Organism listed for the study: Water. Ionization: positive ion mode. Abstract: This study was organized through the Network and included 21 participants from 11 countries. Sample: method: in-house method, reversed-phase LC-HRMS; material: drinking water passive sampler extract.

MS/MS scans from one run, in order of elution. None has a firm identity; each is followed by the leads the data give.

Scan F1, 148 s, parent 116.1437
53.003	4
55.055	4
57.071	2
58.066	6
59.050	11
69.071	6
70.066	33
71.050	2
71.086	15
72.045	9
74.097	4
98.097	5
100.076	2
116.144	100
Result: Ion formula probably C7H18N+. This spectrum alone may not be enough to confirm it.

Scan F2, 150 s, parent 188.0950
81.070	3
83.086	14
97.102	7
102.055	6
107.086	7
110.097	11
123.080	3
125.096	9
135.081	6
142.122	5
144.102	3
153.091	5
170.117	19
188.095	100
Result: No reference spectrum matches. Formula: undetermined. By mass alone: 125.096 C8H13O+, 110.097 C7H12N+, 107.086 C8H11+, 97.102 C7H13+.

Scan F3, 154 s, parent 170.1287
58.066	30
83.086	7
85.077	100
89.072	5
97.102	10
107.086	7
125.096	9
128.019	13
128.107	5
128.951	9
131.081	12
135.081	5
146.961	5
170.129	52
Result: Ion C8H16N3O+, likely [M+H]+ of C8H15N3O; structure open.
Ranked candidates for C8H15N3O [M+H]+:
33% N-cyclopropylpiperazine-2-carboxamide, O=C(NC1CC1)C1CNCCN1
67% not listed
Annotated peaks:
58.066 C3H8N+ (loss of C5H8N2O)
83.086 C6H11+ (loss of C2H5N3O)
85.077 C4H9N2+ (loss of C4H7NO)
89.072 C3H9N2O+ (loss of C5H7N)
97.102 C7H13+ (loss of CH3N3O)
128.107 C7H14NO+ (loss of CH2N2)
170.129 C8H16N3O+ precursor

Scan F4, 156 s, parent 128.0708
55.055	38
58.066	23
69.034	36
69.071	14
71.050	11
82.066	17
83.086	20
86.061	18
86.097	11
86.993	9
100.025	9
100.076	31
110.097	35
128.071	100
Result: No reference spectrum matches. Formula: undetermined. Mass differences fit CO to 100.076, C2H2O to 86.061, CH2O2 to 82.066.

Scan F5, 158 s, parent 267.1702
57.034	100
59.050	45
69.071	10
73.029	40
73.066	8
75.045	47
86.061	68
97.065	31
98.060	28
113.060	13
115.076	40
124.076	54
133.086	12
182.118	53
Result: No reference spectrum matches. Formula: undetermined. By mass alone: 133.086 C6H13O3+, 124.076 C7H10NO+, 115.076 C6H11O2+, 113.060 C6H9O2+, 98.060 C5H8NO+, 97.065 C6H9O+.

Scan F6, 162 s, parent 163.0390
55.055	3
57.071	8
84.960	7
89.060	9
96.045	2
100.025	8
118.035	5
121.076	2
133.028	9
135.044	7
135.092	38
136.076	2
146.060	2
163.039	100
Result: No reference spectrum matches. Formula: undetermined. Mass differences fit CO to 135.044, CH2O to 133.028.

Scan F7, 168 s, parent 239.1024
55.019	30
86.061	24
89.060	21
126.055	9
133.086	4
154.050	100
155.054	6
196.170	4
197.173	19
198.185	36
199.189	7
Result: Ion C11H15N2O4+, likely [M+H]+ of C11H14N2O4; structure open.
Ranked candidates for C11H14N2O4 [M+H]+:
11% O=C1CCCN1C(=O)CCN1C(=O)CCC1=O (in silico)
7% 1,3-bis(2-oxopyrrolidin-1-yl)propane-1,3-dione, O=C1CCCN1C(=O)CC(=O)N1CCCC1=O
82% not listed
Annotated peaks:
55.019 C3H3O+ (loss of C8H12N2O3)
86.061 C4H8NO+ (loss of C7H7NO3)
89.060 C4H9O2+ (loss of C7H6N2O2)
126.055 C6H8NO2+ (loss of C5H7NO2)
154.050 C7H8NO3+ (loss of C4H7NO)

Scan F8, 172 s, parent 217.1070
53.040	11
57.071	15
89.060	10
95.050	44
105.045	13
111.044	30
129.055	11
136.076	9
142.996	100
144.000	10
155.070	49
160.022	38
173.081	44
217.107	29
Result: Ion formula probably C10H17O5+.
Annotated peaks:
53.040 C4H5+ (loss of C6H12O5)
57.071 C4H9+ (loss of C6H8O5)
89.060 C4H9O2+ (loss of C6H8O3)
95.050 C6H7O+ (loss of C4H10O4)
111.044 C6H7O2+ (loss of C4H10O3)
129.055 C6H9O3+ (loss of C4H8O2)
155.070 C8H11O3+ (loss of C2H6O2)
173.081 C8H13O4+ (loss of C2H4O)
217.107 C10H17O5+ precursor

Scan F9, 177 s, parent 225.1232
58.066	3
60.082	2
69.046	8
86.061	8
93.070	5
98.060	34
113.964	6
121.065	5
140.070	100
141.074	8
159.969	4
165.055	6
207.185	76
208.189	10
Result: Ion formula probably C11H17N2O3+.
Annotated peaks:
69.046 C3H5N2+ (loss of C8H12O3)
86.061 C4H8NO+ (loss of C7H9NO2)
93.070 C7H9+ (loss of C4H8N2O3)
98.060 C5H8NO+ (loss of C6H9NO2)
121.065 C8H9O+ (loss of C3H8N2O2)
140.070 C7H10NO2+ (loss of C4H7NO)
165.055 C9H9O3+ (loss of C2H8N2)

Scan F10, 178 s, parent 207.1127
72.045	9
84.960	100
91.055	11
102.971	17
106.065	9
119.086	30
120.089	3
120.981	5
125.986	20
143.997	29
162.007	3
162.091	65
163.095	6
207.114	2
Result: Ion formula C11H15N2O2+; adduct and structure open. Much of the strong signal is not assigned to this ion.

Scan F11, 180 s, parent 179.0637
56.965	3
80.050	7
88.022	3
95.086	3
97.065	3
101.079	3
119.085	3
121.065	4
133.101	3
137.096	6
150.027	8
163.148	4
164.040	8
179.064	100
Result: Ion formula C9H11N2S+; adduct and structure open. A better scan would help confirm this.

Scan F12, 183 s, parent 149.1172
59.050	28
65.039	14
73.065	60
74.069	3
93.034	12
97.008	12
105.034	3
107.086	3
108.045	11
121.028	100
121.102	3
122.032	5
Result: Ion formula probably C7H17O3+. A better scan would help confirm this.

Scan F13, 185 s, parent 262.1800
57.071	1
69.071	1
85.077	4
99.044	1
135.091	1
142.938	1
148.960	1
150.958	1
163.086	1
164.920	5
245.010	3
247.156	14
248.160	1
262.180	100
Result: Ion formula probably C16H24NO2+.
Annotated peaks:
57.071 C4H9+
69.071 C5H9+ (loss of C11H15NO2)
99.044 C5H7O2+ (loss of C11H17N)
247.156 C15H21NO2+•
262.180 C16H24NO2+ precursor

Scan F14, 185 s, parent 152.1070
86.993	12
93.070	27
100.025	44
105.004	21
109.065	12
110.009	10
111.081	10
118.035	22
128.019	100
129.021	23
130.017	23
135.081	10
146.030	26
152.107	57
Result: Ion formula C9H14NO+; adduct and structure open. This ion alone may not settle the call. Much of the strong signal is not assigned to this ion.

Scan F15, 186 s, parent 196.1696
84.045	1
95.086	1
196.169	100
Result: Ion formula C12H22NO+; adduct and structure open.
Annotated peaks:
84.045 C4H6NO+ (loss of C8H16)
95.086 C7H11+ (loss of C5H11NO)
196.169 C12H22NO+ precursor
